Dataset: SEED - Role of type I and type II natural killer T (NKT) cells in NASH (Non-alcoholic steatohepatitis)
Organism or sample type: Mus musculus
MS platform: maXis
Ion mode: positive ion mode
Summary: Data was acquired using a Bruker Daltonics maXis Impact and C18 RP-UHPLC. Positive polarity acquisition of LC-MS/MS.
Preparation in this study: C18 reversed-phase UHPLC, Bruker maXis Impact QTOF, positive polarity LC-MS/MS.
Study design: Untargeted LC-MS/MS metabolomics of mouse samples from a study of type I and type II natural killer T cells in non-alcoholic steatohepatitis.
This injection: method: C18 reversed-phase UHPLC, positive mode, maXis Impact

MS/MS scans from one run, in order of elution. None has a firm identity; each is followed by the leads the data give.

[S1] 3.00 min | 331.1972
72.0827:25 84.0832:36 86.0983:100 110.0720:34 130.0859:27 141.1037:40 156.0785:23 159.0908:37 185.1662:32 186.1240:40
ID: Ion C14H27N4O5+, likely [M+H]+ of C14H26N4O5; structure open. Estimated probability 0.90.

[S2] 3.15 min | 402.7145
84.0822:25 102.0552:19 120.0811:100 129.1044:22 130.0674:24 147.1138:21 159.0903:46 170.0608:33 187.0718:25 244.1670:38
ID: By mass alone: 147.1138 C6H15N2O2+, 120.0811 C8H10N+, 102.0552 C4H8NO2+, 84.0822 C5H10N+. Commonly read as 120.0811 (phenylalanine immonium), 84.0822 (lysine or pipecolate immonium), though other structures fit.

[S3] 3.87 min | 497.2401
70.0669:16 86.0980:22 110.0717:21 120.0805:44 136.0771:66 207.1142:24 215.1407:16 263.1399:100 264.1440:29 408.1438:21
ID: Ion formula probably C26H33N4O6+. Estimated probability 0.59.

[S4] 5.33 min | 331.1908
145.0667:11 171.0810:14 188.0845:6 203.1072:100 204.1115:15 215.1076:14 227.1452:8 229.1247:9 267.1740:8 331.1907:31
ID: Tentatively 15-Hydroxy-7-oxodehydroabietic acid, CC(C)(O)c1ccc2c(c1)C(=O)CC1C(C)(C(=O)O)CCCC21C (C20H26O4, [M+H]+). Class: Prenol lipids. This scan alone may not settle the call. Estimated probability 0.56.
Ranked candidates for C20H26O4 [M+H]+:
15-Hydroxy-7-oxodehydroabietic acid, CC(C)(O)c1ccc2c(c1)C(=O)CC1C(C)(C(=O)O)CCCC21C (0.56)
none of these (0.44)

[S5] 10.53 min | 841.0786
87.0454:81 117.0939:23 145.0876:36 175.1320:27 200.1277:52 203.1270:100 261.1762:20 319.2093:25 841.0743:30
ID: By mass alone: 145.0876 C7H13O3+, 87.0454 C4H7O2+.
